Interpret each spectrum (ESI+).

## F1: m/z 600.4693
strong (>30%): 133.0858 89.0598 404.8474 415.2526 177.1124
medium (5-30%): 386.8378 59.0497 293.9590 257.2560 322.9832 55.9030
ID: [M+NH4]+ of C30H62O10; probably Polidocanol, CCCCCCCCCCCCOCCOCCOCCOCCOCCOCCOCCOCCOCCO or a near isomer.
Peak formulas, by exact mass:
  59.0497 = C3H7O+
  89.0598 = C4H9O2+
  133.0858 = C6H13O3+
  177.1124 = C8H17O4+
  415.2526 = C18H39O10+
Possible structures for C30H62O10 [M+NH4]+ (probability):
  87% Polidocanol, CCCCCCCCCCCCOCCOCCOCCOCCOCCOCCOCCOCCOCCO
  13% something else

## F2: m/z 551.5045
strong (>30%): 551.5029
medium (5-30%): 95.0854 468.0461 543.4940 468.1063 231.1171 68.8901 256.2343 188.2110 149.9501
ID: The ion is C35H67O4+. A better scan would help confirm this.

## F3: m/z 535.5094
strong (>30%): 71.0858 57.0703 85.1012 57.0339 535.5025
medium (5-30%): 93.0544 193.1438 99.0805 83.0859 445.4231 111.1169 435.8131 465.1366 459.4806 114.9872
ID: Formula candidates: C35H67O3+ (score 0.89, explains 72%). Under C35H67O3+: fragment formulas: 111.1169 C8H15+, 99.0805 C6H11O+, 93.0544 C3H9O3+, 85.1012 C6H13+, 83.0859 C6H11+, 71.0858 C5H11+, 57.0703 C4H9+, 57.0339 C3H5O+.

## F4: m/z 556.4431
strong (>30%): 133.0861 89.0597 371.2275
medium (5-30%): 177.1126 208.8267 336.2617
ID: [M+NH4]+ of C28H58O9; probably Octaethylene glycol monododecyl ether, CCCCCCCCCCCCOCCOCCOCCOCCOCCOCCOCCOCCO or a near isomer.
Peak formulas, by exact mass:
  89.0597 = C4H9O2+
  133.0861 = C6H13O3+
  177.1126 = C8H17O4+
  371.2275 = C16H35O9+
Possible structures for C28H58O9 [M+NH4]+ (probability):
  75% Octaethylene glycol monododecyl ether, CCCCCCCCCCCCOCCOCCOCCOCCOCCOCCOCCOCCO
  25% something else

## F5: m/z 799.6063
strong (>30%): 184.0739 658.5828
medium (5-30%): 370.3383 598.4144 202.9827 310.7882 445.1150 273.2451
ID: The ion is C45H85NO8P+. What was isolated is the M+1 isotope of that ion.

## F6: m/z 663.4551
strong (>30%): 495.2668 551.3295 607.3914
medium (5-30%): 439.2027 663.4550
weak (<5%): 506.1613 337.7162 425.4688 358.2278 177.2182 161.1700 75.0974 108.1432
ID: [M+H]+ of C42H63O4P, probably Tris(2,4-di-tert-butylphenyl)phosphate, CC(C)(C)c1ccc(OP(=O)(Oc2ccc(C(C)(C)C)cc2C(C)(C)C)Oc2ccc(C(C)(C)C)cc2C(C)(C)C)c(C(C)(C)C)c1.
Peak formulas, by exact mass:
  439.2027 = C26H32O4P+
  495.2668 = C30H40O4P+
  551.3295 = C34H48O4P+
  607.3914 = C38H56O4P+
  663.4550 = C42H64O4P+ (precursor)
Possible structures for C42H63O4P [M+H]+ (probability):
  80% Tris(2,4-di-tert-butylphenyl)phosphate, CC(C)(C)c1ccc(OP(=O)(Oc2ccc(C(C)(C)C)cc2C(C)(C)C)Oc2ccc(C(C)(C)C)cc2C(C)(C)C)c(C(C)(C)C)c1
  4% tris(3,5-ditert-butylphenyl) phosphate, CC(C)(C)c1cc(OP(=O)(Oc2cc(C(C)(C)C)cc(C(C)(C)C)c2)Oc2cc(C(C)(C)C)cc(C(C)(C)C)c2)cc(C(C)(C)C)c1
  16% something else

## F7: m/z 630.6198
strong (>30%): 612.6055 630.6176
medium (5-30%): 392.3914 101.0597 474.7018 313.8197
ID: Ion formula probably C42H80NO2+.
Peak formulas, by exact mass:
  101.0597 = C5H9O2+
  612.6055 = C42H78NO+
  630.6176 = C42H80NO2+ (precursor)

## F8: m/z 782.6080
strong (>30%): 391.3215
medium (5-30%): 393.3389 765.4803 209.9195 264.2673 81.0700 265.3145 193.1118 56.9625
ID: Ion formula probably C45H85NO7P+.
Peak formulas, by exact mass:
  81.0700 = C6H9+
  391.3215 = C25H43O3+

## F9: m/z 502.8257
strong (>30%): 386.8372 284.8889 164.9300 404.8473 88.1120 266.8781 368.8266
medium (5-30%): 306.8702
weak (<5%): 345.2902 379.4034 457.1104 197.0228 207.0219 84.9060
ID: Reads as inorganic or metal-containing ion.

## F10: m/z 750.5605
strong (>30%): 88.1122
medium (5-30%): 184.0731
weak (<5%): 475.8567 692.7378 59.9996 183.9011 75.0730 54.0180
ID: Small ions: 88.1122 C5H14N+. Formula candidates: C47H77NO4P+ (score 0.08, explains 68%).

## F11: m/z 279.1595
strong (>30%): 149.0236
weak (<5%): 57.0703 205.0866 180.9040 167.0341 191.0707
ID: Tentatively Dibutyl phthalate, CCCCOC(=O)c1ccccc1C(=O)OCCCC or a related isomer (C16H22O4, [M+H]+).
Peak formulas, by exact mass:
  57.0703 = C4H9+
  149.0236 = C8H5O3+
Possible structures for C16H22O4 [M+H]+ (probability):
  67% Dibutyl phthalate, CCCCOC(=O)c1ccccc1C(=O)OCCCC
  9% Diisobutyl phthalate, CC(C)COC(=O)c1ccccc1C(=O)OCC(C)C
  24% something else

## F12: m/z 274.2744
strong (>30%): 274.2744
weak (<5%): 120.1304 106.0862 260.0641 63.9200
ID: The ion is C16H36NO2+.

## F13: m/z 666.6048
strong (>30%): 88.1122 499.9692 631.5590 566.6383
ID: Ion formula probably C41H80NO5+.

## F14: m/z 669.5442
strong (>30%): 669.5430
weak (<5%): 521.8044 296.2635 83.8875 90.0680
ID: The ion is C41H74NaO5+. Another ion of the same compound would help confirm this.

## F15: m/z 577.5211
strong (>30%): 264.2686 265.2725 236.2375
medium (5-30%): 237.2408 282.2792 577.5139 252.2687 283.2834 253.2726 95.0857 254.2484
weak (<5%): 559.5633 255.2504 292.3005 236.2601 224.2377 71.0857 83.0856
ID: The ion is C37H69O4+. A better scan would help confirm this. Some main peaks are unassigned, so the spectrum may be mixed.

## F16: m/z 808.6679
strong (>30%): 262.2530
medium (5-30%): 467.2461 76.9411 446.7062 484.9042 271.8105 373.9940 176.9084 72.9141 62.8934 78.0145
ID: Ion formula probably C48H90NO8+. Some main peaks are unassigned, so the spectrum may be mixed.

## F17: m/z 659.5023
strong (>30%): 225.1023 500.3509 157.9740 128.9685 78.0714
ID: The ion is C39H72KO5+. Another ion of the same compound would help confirm this. Some main peaks are unassigned, so the spectrum may be mixed.

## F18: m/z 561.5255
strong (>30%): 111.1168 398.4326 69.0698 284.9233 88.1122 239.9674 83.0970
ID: Ion formula probably C37H69O3+. A better scan would help confirm this. Some main peaks are unassigned, so the spectrum may be mixed.

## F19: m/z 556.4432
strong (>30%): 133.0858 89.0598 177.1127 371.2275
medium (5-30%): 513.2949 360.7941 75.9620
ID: [M+NH4]+ of C28H58O9; probably Octaethylene glycol monododecyl ether, CCCCCCCCCCCCOCCOCCOCCOCCOCCOCCOCCOCCO or a near isomer.
Peak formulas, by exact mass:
  89.0598 = C4H9O2+
  133.0858 = C6H13O3+
  177.1127 = C8H17O4+
  371.2275 = C16H35O9+
Possible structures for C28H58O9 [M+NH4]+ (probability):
  75% Octaethylene glycol monododecyl ether, CCCCCCCCCCCCOCCOCCOCCOCCOCCOCCOCCOCCO
  25% something else

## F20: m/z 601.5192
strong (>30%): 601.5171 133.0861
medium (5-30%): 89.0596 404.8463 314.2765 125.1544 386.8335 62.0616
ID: Small ions: 133.0861 C6H13O3+, 89.0596 C4H9O2+.

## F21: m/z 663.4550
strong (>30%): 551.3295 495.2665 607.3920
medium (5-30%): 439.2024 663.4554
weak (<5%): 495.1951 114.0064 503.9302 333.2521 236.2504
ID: [M+H]+ of C42H63O4P, probably Tris(2,4-di-tert-butylphenyl)phosphate, CC(C)(C)c1ccc(OP(=O)(Oc2ccc(C(C)(C)C)cc2C(C)(C)C)Oc2ccc(C(C)(C)C)cc2C(C)(C)C)c(C(C)(C)C)c1. Likely class: Organic phosphoric acids and derivatives.
Peak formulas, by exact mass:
  439.2024 = C26H32O4P+
  495.2665 = C30H40O4P+
  551.3295 = C34H48O4P+
  607.3920 = C38H56O4P+
  663.4554 = C42H64O4P+ (precursor)
Possible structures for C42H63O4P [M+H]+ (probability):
  80% Tris(2,4-di-tert-butylphenyl)phosphate, CC(C)(C)c1ccc(OP(=O)(Oc2ccc(C(C)(C)C)cc2C(C)(C)C)Oc2ccc(C(C)(C)C)cc2C(C)(C)C)c(C(C)(C)C)c1
  4% tris(3,5-ditert-butylphenyl) phosphate, CC(C)(C)c1cc(OP(=O)(Oc2cc(C(C)(C)C)cc(C(C)(C)C)c2)Oc2cc(C(C)(C)C)cc(C(C)(C)C)c2)cc(C(C)(C)C)c1
  16% something else

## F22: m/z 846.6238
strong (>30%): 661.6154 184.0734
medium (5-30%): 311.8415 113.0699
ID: Likely formula C46H88NO10P ([M+H]+, ion C46H89NO10P+). Likely class: Glycerophospholipids.
Peak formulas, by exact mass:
  184.0734 = C5H15NO4P+
  661.6154 = C43H81O4+

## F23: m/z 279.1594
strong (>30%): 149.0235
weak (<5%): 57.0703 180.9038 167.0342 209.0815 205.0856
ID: [M+H]+ of C16H22O4; best candidate, uncertain: MEHP, CCCCC(CC)COC(=O)c1ccccc1C(=O)O.
Peak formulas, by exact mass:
  149.0235 = C8H5O3+
Possible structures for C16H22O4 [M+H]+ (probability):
  65% MEHP, CCCCC(CC)COC(=O)c1ccccc1C(=O)O
  4% Octyl hydrogen phthalate, CCCCCCCCOC(=O)c1ccccc1C(=O)O
  31% something else

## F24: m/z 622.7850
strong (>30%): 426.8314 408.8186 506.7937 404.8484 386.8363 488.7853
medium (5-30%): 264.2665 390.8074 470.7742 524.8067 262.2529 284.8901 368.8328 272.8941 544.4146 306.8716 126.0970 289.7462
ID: Reads as inorganic or metal-containing ion.

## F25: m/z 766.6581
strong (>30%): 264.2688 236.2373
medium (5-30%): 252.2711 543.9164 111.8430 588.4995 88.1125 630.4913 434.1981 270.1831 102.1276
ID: Likely formula C46H89NO8 ([M+H-H2O]+, ion C46H88NO7+). A better scan would help confirm this.
Peak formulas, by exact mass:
  88.1125 = C5H14N+
  102.1276 = C6H16N+
  236.2373 = C16H30N+
  264.2688 = C18H34N+

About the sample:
Sample origin: Homo sapiens
MS platform: Thermo Q Exactive Orbitrap
Strain: LNCaP AI
Method: positive polarity, reversed-phase C18
Extract: butanol-methanol (1:1)
Material: LNCaP AI cells
Sample: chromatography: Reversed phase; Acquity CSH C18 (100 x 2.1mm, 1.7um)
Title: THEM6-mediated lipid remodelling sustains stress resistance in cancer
